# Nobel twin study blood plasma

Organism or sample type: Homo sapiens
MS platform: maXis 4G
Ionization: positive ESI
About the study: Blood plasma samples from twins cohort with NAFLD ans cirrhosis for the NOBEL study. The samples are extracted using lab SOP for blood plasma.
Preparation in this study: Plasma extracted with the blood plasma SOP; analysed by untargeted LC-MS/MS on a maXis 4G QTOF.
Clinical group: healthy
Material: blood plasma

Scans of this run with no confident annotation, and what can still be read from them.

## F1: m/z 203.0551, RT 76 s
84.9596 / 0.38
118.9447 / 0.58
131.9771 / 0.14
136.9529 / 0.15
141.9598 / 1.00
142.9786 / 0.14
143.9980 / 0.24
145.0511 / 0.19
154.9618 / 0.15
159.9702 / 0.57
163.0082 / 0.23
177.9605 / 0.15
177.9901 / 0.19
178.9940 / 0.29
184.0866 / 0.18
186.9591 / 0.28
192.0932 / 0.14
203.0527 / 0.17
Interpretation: Ion formula probably C7H8N4NaO2+. This ion alone may not settle the call. Much of the strong signal is not assigned to this ion.

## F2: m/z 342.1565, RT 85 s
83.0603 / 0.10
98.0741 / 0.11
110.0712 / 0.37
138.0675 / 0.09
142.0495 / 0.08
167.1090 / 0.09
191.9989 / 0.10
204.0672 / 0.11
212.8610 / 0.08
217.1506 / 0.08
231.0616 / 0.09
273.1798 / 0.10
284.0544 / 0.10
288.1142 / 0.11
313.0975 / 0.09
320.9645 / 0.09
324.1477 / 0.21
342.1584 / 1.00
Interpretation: Ion formula probably C17H20N5O3+.

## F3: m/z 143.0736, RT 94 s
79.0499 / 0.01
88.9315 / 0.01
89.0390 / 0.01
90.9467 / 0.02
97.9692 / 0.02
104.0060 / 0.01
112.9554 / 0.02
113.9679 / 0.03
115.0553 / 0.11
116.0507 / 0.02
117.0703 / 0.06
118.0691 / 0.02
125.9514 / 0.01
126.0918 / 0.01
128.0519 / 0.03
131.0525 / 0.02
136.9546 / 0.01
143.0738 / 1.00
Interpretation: Low-mass fragments fit 116.0507 C8H6N+, 115.0553 C9H7+, 89.0390 C7H5+.

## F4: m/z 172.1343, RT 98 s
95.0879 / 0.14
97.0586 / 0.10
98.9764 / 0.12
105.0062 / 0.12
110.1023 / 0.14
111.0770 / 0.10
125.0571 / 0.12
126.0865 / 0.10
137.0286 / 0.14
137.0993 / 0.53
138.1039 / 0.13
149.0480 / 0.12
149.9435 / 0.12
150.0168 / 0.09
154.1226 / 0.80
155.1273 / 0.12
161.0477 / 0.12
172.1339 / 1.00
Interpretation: [M+H]+ of C9H17NO2; a weak lead is gabapentin, NCC1(CC(=O)O)CCCCC1 or something close to it.

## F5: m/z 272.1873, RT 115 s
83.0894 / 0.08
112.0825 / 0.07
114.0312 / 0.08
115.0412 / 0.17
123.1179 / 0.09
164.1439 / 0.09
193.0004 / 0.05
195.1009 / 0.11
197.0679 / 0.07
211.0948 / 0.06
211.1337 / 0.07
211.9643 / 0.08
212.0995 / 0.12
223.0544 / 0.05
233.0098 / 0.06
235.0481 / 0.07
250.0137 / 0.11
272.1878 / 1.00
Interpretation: Ion formula probably C14H26NO4+. A better scan would help confirm this.

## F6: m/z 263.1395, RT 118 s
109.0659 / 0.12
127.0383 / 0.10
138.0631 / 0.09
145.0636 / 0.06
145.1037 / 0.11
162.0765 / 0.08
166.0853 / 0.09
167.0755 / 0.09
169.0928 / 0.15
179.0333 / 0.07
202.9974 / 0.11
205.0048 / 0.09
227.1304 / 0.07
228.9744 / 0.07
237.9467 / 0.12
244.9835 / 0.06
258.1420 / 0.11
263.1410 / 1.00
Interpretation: Ion formula probably C14H19N2O3+. A better scan would help confirm this.

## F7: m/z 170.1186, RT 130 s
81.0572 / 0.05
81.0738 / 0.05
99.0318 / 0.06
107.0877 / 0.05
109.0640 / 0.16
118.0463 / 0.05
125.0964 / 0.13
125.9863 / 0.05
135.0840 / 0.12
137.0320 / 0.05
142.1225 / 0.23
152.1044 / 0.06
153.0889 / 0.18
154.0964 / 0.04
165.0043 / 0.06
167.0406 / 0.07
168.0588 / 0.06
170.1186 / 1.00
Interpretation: The ion is C9H16NO2+.

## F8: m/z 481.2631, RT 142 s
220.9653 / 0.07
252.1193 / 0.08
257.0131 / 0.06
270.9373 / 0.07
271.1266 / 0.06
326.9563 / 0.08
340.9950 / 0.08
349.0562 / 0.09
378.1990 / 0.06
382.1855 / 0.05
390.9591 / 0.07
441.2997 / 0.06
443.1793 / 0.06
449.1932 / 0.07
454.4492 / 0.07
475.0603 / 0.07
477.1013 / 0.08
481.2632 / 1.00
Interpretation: Ion formula probably C20H42NaO11+. This ion alone may not settle the call.

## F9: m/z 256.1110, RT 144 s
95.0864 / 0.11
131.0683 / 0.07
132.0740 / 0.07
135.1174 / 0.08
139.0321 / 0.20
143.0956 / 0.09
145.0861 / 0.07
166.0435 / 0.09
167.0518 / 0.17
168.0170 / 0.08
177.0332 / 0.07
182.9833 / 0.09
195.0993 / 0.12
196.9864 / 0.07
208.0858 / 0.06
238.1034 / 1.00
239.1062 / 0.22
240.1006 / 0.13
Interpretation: The ion is C13H19ClNO2+.

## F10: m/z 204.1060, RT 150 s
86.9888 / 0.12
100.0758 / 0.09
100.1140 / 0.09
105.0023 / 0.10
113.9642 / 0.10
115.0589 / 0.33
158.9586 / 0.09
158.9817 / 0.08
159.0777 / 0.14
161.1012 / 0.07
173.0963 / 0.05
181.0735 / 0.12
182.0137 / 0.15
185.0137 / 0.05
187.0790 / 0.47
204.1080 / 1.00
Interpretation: Neutral losses: NH3 to 187.0790, HNCO to 161.1012.

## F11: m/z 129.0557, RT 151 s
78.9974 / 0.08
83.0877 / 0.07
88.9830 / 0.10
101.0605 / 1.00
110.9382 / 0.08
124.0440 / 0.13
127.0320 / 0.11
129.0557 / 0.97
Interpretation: Ion formula probably C6H9O3+. A better scan would help confirm this. Confidence 0.82.
Annotated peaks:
m/z 129.0557 C6H9O3+ precursor
m/z 101.0605 C5H9O2+

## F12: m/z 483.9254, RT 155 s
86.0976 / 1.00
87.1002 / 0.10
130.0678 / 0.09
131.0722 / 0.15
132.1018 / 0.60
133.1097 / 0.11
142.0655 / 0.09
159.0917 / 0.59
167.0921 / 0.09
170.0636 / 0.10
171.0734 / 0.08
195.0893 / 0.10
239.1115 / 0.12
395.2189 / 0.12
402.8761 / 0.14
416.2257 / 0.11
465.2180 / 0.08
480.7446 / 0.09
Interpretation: Low-mass fragments fit 159.0917 C10H11N2+, 142.0655 C10H8N+, 86.0976 C5H12N+. Often a marker: 159.0917 (tryptophan immonium), 86.0976 (leucine or isoleucine immonium); isomers are possible.

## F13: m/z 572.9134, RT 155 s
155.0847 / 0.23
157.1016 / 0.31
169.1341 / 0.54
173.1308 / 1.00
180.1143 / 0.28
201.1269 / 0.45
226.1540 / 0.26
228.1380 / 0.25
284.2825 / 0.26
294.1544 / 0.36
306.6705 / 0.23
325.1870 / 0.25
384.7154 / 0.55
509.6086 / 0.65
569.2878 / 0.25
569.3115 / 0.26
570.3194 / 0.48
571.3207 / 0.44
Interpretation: Low-mass fragments fit 157.1016 C12H13+.

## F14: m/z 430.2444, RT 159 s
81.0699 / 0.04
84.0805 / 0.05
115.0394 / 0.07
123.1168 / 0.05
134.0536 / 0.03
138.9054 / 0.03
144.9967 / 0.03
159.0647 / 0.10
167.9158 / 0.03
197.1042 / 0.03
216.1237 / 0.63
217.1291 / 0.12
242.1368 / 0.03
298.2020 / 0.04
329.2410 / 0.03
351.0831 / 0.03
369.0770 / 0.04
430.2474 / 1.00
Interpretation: [M+H]+ of C21H35NO8; best candidate, uncertain: COC(=O)CCC(=O)OCCN1C(C)(C)CC(OC(=O)CCC(=O)OC)CC1(C)C. A better scan would help confirm this. Confidence 0.63.
Ranked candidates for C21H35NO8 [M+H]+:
COC(=O)CCC(=O)OCCN1C(C)(C)CC(OC(=O)CCC(=O)OC)CC1(C)C: 0.63
not listed: 0.37
Annotated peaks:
m/z 430.2474 C21H36NO8+ precursor
m/z 298.2020 C16H28NO4+
m/z 216.1237 C10H18NO4+
m/z 197.1042 C7H17O6+
m/z 123.1168 C9H15+
m/z 115.0394 C5H7O3+
m/z 84.0805 C5H10N+
m/z 81.0699 C6H9+

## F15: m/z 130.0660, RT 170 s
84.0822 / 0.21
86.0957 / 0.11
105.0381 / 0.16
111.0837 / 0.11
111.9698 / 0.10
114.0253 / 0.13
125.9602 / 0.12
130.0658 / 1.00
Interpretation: Ion formula probably C9H8N+. May be an in-source fragment.

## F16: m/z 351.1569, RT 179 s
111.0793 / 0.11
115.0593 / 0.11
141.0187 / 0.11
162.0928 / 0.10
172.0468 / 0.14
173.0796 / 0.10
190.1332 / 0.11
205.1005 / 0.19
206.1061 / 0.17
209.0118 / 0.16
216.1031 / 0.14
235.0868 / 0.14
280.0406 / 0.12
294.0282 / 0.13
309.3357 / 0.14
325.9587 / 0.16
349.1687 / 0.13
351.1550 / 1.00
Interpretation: Ion formula probably C17H23N2O6+. A better scan would help confirm this.

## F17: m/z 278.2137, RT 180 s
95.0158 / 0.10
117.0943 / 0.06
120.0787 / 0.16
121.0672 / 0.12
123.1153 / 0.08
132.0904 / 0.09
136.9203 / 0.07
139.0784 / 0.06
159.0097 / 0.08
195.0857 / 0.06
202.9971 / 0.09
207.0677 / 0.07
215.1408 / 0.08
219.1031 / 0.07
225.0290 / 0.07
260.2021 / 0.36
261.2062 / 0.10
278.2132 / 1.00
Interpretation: The ion is C17H28NO2+. A better scan would help confirm this.

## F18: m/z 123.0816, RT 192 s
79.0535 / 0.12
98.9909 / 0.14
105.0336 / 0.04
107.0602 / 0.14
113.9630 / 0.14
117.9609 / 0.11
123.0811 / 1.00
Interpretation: The ion is C8H11O+. A better scan would help confirm this.

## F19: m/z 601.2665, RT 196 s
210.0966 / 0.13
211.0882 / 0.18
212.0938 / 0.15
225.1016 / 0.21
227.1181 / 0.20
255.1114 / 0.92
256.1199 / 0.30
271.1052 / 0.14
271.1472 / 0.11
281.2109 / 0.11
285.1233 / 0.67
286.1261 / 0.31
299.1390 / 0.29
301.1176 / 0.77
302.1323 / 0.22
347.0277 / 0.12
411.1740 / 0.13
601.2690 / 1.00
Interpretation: Ion formula probably C33H37N4O7+. Confidence 0.81.
Ranked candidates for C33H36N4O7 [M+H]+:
C=CC1=C(C)C(=O)NC1=Cc1[nH]c(CC2=C(CCC(=O)O)C3(C)OC4(C=C3N2)NC(=O)C(C=C)=C4C)c(CCC(=O)O)c1C: 0.05
C=CC1=C(C)C(=Cc2[nH]c(Cc3[nH]c(C=C4NC(=O)C(C)=C4C=C)c(C)c3CCC(=O)O)c(CCC(=O)O)c2C)[NH+]([O-])C1=O: 0.04
C=CC1=C(C)C(=Cc2[nH]c(CC3=C(CCC(=O)O)C4(C)OC5(C=C4N3)NC(=O)C(C)=C5C=C)c(CCC(=O)O)c2C)NC1=O: 0.04
not listed: 0.87
Annotated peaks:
m/z 601.2690 C33H37N4O7+ precursor
m/z 302.1323 C21H18O2+•
m/z 299.1390 C17H19N2O3+
m/z 285.1233 C16H17N2O3+
m/z 271.1052 C10H15N4O5+
m/z 256.1199 C12H18NO5+
m/z 227.1181 C14H15N2O+
m/z 225.1016 C11H15NO4+•
m/z 212.0938 C10H14NO4+
m/z 211.0882 C13H11N2O+

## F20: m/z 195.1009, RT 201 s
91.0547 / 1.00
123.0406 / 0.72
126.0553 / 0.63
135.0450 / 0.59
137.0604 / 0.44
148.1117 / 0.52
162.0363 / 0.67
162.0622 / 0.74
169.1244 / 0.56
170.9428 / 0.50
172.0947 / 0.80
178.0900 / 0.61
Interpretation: Ion formula probably C9H16NaO3+. A better scan would help confirm this.

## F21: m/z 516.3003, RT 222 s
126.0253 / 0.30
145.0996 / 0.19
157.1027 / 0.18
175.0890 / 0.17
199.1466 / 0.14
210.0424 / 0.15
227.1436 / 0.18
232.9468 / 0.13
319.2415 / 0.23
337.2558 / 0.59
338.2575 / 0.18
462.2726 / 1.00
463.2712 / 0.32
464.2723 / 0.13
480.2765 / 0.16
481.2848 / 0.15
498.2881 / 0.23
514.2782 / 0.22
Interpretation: The ion is C26H46NO7S+.

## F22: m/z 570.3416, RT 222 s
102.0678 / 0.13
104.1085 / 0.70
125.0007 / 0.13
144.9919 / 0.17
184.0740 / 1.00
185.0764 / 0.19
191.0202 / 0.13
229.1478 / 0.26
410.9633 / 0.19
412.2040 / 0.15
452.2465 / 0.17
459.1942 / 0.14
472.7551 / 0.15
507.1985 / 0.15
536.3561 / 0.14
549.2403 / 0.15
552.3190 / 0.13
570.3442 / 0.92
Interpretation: Neutral losses: H2S to 536.3561. Low-mass fragments fit 104.1085 C5H14NO+. Often a marker: 104.1085 (choline); isomers are possible.

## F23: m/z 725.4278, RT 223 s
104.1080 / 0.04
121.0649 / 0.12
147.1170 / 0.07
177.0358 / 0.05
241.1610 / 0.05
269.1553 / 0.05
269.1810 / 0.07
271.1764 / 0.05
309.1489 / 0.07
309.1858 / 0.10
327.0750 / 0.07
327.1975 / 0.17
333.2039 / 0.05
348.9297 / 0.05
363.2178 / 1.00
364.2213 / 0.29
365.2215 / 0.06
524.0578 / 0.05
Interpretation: Ion formula probably C42H61O10+. Confidence 0.87.
Annotated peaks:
m/z 363.2178 C21H31O5+
m/z 327.1975 C21H27O3+
m/z 309.1858 C21H25O2+
m/z 309.1489 C20H21O3+
m/z 269.1553 C18H21O2+
m/z 241.1610 C17H21O+
m/z 147.1170 C11H15+
m/z 121.0649 C8H9O+

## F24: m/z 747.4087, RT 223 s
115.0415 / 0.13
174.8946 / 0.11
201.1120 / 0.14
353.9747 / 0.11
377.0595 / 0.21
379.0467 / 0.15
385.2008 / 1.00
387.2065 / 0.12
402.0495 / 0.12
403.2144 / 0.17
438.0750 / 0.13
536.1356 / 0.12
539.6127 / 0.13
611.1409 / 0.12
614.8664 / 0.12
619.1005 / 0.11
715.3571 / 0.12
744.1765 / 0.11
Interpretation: Ion formula probably C42H60NaO10+.

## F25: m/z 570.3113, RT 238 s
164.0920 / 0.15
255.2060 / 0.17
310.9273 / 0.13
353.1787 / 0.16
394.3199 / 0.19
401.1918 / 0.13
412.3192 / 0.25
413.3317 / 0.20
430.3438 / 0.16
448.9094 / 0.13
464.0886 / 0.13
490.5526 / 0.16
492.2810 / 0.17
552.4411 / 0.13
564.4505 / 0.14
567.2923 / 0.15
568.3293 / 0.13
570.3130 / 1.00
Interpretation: Ion formula probably C29H48NO8S+. A better scan would help confirm this.
